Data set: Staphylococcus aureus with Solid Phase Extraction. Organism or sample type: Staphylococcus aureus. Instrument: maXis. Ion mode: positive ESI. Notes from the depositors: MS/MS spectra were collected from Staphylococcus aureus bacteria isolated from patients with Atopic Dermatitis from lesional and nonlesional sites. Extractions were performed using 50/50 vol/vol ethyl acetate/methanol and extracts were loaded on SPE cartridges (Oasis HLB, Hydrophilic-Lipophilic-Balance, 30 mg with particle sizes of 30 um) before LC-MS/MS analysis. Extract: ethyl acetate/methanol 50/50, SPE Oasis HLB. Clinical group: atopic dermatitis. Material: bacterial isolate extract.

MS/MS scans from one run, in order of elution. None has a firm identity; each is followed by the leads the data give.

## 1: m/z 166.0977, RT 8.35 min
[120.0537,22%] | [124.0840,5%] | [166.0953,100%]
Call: C8H12N3O+; most likely C8H11N3O as [M+H]+. No structure assigned. A better scan would help confirm this. Estimated probability 0.80.
Peak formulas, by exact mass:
m/z 120.0537 C6H6N3+ (C2H6O lost)
m/z 166.0953 C8H12N3O+ precursor
Chance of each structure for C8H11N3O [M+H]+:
N-(4,6-dimethylpyrimidin-2-yl)acetamide, CC(=O)Nc1nc(C)cc(C)n1, p=0.17
none of these, p=0.83

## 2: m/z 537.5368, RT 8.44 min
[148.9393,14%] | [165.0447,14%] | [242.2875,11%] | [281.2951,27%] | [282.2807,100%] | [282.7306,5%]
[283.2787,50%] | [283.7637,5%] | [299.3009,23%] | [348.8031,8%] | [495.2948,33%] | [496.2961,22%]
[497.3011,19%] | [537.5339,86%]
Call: Composition C34H69N2O2+; not identified further. A better scan would help confirm this.

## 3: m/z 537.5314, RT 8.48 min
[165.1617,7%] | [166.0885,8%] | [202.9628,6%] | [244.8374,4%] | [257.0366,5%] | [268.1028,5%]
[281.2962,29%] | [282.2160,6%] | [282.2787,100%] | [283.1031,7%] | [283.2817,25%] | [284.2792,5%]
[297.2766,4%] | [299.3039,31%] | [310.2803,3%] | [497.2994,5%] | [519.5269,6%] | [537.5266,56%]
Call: Tentatively N-[2-(hexadecanoylamino)ethyl]hexadecanamide, CCCCCCCCCCCCCCCC(=O)NCCNC(=O)CCCCCCCCCCCCCCC or a related isomer (C34H68N2O2, [M+H]+). Estimated probability 0.65.
Peak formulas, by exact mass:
m/z 165.1617 C12H21+
m/z 281.2962 C18H37N2+
m/z 282.2787 C18H36NO+
m/z 297.2766 C19H37O2+
m/z 299.3039 C18H39N2O+
m/z 519.5269 C34H67N2O+ (H2O lost)
Chance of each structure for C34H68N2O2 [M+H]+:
N-[2-(hexadecanoylamino)ethyl]hexadecanamide, CCCCCCCCCCCCCCCC(=O)NCCNC(=O)CCCCCCCCCCCCCCC, p=0.65
none of these, p=0.35

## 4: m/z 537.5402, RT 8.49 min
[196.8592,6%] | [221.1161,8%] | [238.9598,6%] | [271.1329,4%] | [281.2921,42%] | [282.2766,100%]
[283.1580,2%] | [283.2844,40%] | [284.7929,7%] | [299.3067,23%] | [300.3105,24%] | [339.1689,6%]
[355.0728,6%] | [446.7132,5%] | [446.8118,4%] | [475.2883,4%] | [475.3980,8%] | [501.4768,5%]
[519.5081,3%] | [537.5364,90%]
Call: Tentatively N-[2-(hexadecanoylamino)ethyl]hexadecanamide, CCCCCCCCCCCCCCCC(=O)NCCNC(=O)CCCCCCCCCCCCCCC or a related isomer (C34H68N2O2, [M+H]+). Class: Fatty Acyls. Estimated probability 0.65.
Peak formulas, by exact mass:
m/z 281.2921 C18H37N2+
m/z 282.2766 C18H36NO+
m/z 299.3067 C18H39N2O+
m/z 537.5364 C34H69N2O2+ precursor
Chance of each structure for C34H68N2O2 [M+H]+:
N-[2-(hexadecanoylamino)ethyl]hexadecanamide, CCCCCCCCCCCCCCCC(=O)NCCNC(=O)CCCCCCCCCCCCCCC, p=0.65
none of these, p=0.35

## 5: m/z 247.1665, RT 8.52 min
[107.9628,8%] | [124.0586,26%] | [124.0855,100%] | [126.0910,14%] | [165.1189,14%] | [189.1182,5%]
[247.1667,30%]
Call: Tentative composition C12H19N6+. A better scan would help confirm this. Estimated probability 0.90.
Peak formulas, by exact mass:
m/z 124.0855 C6H10N3+ (C6H9N3 lost)
m/z 247.1667 C12H19N6+ precursor

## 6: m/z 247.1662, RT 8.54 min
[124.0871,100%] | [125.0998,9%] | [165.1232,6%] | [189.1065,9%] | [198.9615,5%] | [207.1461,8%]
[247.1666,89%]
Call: Tentative composition C12H19N6+. Estimated probability 0.58.
Peak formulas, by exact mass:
m/z 124.0871 C6H10N3+ (C6H9N3 lost)
m/z 247.1666 C12H19N6+ precursor

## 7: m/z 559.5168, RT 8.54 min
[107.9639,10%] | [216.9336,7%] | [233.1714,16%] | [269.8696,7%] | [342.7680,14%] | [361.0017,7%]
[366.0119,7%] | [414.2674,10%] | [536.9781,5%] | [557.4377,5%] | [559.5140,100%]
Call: Composition C34H68N2NaO2+; not identified further. This ion alone may not settle the call.

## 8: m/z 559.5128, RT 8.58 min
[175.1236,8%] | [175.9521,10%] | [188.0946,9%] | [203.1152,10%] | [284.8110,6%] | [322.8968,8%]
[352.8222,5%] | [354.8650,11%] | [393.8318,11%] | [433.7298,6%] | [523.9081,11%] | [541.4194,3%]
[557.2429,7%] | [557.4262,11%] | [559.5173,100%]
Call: Tentative composition C34H68N2NaO2+. This ion alone may not settle the call.

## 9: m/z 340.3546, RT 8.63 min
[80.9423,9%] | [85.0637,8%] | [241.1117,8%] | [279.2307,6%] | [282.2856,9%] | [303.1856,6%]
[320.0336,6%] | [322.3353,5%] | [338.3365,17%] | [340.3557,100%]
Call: Composition C22H46NO+; not identified further. A better scan would help confirm this.

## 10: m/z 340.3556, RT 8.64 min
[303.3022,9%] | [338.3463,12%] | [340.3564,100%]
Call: Tentative composition C22H46NO+. A better scan would help confirm this.

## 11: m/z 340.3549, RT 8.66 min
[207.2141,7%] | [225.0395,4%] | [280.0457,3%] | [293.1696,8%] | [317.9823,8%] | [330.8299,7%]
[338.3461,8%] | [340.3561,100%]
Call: Tentative composition C22H46NO+. A better scan would help confirm this.

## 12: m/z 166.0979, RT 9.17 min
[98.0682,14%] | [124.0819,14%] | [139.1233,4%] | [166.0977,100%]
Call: Composition C8H12N3O+; not identified further. A better scan would help confirm this.

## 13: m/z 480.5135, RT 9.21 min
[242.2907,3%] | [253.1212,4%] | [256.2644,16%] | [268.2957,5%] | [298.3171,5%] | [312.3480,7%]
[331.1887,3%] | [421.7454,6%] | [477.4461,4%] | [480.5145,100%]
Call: Tentative composition C32H66NO+.

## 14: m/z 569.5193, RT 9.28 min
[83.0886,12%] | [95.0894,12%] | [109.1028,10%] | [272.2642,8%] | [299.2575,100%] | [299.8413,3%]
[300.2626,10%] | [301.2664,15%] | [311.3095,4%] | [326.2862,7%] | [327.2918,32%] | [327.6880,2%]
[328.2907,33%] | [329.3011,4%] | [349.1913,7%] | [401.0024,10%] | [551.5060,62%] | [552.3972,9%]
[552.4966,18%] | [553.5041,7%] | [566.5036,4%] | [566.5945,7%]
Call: Tentative composition C35H69O5+. A better scan would help confirm this. Estimated probability 0.89.
Peak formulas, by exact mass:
m/z 299.2575 C18H35O3+
m/z 327.2918 C20H39O3+
m/z 551.5060 C35H67O4+ (H2O lost)

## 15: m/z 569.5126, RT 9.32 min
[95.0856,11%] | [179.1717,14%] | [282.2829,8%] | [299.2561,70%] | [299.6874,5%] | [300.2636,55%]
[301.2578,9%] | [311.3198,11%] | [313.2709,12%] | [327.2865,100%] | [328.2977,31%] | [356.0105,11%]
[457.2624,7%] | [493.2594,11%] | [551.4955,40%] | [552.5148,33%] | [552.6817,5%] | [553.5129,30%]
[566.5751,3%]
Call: Tentative composition C35H69O5+.
Peak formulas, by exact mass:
m/z 95.0856 C7H11+
m/z 299.2561 C18H35O3+
m/z 313.2709 C19H37O3+
m/z 327.2865 C20H39O3+
m/z 551.4955 C35H67O4+ (H2O lost)

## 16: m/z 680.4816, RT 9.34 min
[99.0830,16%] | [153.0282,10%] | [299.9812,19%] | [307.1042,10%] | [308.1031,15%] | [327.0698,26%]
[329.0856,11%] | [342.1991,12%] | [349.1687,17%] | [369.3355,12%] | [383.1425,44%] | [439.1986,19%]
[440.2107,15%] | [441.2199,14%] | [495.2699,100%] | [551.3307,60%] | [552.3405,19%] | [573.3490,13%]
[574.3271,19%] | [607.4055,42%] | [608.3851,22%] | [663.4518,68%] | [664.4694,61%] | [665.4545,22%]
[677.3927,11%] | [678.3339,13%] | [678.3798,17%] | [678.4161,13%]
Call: Tentative composition C42H67NO4P+. A better scan would help confirm this.

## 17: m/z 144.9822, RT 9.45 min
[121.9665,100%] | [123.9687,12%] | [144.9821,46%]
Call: Composition C5H2N2NaS+; not identified further. A better scan would help confirm this. Some main peaks are unassigned, so the spectrum may be mixed.

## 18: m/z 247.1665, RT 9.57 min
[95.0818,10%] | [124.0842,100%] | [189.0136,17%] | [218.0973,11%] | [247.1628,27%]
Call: Tentative composition C12H19N6+. A better scan would help confirm this. Some main peaks are unassigned, so the spectrum may be mixed.

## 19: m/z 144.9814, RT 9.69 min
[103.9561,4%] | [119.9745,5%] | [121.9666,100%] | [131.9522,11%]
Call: Tentative composition C5H2N2NaS+. A better scan would help confirm this. Some main peaks are unassigned, so the spectrum may be mixed.
